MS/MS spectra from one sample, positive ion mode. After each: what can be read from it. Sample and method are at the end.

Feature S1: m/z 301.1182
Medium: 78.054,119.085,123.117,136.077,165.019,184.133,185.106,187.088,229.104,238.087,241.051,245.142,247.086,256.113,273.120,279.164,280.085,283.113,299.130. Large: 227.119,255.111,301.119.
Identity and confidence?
Ion formula probably C16H17N2O4+. Retention time: 243 s.

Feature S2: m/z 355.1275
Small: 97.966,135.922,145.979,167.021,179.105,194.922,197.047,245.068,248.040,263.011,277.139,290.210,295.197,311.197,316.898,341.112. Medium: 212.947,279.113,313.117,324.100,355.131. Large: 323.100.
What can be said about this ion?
Ion formula probably C17H20N2NaO5+. A better scan would help confirm this. (p = 0.73). Retention time: 247 s.
Peaks: 179.105 C9H16NaO2+; 279.113 C17H15N2O2+ loss of H5NaO3; 313.117 C15H18N2NaO4+ loss of C2H2O; 323.100 C16H16N2NaO4+ loss of CH4O; 341.112 C16H18N2NaO5+ loss of CH2

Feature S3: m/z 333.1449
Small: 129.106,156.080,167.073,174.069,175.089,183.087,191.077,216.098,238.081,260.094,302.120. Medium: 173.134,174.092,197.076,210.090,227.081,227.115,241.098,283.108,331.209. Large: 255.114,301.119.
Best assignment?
C17H21N2O5+; most likely C17H20N2O5 as [M+H]+. No structure assigned. (p = 0.88). Retention time: 241 s.
Peaks: 156.080 C11H10N+; 173.134 C13H17+; 174.092 C11H12NO+; 227.081 C13H11N2O2+; 227.115 C11H17NO4+•; 241.098 C14H13N2O2+ loss of C3H8O3; 255.114 C15H15N2O2+ loss of C2H6O3; 283.108 C16H15N2O3+ loss of CH6O2; 301.119 C16H17N2O4+ loss of CH4O

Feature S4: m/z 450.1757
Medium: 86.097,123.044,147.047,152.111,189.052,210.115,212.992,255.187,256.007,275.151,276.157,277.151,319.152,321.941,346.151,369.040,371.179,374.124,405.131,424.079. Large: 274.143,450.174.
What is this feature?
Ion formula probably C22H28NO9+. Retention time: 241 s.

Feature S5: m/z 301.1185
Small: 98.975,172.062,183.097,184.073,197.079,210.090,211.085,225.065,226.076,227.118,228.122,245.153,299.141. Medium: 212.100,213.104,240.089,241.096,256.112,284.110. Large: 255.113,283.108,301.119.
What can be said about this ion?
C16H17N2O4+; most likely C16H16N2O4 as [M+H]+. No structure assigned. (p = 0.87). Retention time: 251 s.
Peaks: 227.118 C14H15N2O+ loss of C2H2O3; 240.089 C14H12N2O2+•; 241.096 C14H13N2O2+ loss of C2H4O2; 255.113 C15H15N2O2+ loss of CH2O2; 283.108 C16H15N2O3+ loss of H2O; 301.119 precursor

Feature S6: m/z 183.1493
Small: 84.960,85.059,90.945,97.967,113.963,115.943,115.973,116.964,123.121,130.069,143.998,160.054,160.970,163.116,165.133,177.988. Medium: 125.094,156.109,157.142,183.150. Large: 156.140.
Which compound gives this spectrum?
The ion is C10H19N2O+. A better scan would help confirm this. Much of the strong signal is not assigned to this ion. Retention time: 255 s.

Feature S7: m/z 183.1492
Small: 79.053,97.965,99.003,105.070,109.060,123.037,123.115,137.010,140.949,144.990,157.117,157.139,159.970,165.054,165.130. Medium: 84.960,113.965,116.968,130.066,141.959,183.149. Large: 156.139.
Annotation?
Ion formula probably C10H19N2O+. (p = 0.55). Retention time: 254 s.
Peaks: 105.070 C8H9+ loss of C2H10N2O; 156.139 C9H18NO+ loss of HCN; 183.149 precursor

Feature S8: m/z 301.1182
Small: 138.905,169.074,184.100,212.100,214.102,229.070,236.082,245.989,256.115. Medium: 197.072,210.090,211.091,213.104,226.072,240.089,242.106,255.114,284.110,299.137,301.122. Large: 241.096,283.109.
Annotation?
The ion is C16H17N2O4+. A better scan would help confirm this. Retention time: 246 s.

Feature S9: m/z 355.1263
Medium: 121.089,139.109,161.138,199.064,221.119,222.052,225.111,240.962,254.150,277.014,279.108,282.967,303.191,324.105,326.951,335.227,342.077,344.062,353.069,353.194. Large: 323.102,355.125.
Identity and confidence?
Ion formula probably C17H20N2NaO5+. A better scan would help confirm this. Retention time: 242 s.

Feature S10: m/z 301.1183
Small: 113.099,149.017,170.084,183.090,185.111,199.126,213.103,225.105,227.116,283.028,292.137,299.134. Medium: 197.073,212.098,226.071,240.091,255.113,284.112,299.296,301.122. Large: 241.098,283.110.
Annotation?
The ion is C16H17N2O4+. Retention time: 247 s.

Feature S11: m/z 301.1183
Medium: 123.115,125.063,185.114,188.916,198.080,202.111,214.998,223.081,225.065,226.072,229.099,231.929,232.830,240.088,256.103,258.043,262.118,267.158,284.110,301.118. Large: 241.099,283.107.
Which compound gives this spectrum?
C16H17N2O4+; most likely C16H16N2O4 as [M+H]+. No structure assigned. Retention time: 245 s.

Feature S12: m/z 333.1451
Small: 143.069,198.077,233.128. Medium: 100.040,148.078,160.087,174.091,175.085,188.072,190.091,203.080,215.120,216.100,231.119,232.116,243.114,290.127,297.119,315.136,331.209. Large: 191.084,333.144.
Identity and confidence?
Ion formula probably C17H21N2O5+. A better scan would help confirm this. Retention time: 239 s.

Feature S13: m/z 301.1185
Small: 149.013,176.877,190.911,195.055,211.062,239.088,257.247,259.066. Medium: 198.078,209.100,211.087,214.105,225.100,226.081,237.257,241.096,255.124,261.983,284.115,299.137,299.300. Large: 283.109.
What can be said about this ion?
Ion formula probably C16H17N2O4+. Retention time: 248 s.

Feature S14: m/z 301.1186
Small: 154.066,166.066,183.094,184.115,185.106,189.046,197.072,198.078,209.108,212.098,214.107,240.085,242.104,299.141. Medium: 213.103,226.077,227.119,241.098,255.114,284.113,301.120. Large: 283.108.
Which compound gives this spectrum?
C16H17N2O4+; most likely C16H16N2O4 as [M+H]+. No structure assigned. (p = 0.88). Retention time: 253 s.
Peaks: 166.066 C12H8N+; 213.103 C13H13N2O+ loss of C3H4O3; 227.119 C14H15N2O+ loss of C2H2O3; 241.098 C14H13N2O2+ loss of C2H4O2; 255.114 C15H15N2O2+ loss of CH2O2; 283.108 C16H15N2O3+ loss of H2O; 301.120 precursor

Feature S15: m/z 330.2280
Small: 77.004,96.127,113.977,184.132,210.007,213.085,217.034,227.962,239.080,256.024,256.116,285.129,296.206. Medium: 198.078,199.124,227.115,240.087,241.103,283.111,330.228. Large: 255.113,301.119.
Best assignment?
Ion formula probably C17H32NO5+. A better scan would help confirm this. Much of the strong signal is not assigned to this ion. Retention time: 242 s.

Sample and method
Organism or sample type: Homo sapiens
Instrument: maXis 4G
Preparation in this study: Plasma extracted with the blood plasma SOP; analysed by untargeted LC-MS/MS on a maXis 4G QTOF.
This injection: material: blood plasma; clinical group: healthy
Project: Nobel twin study blood plasma
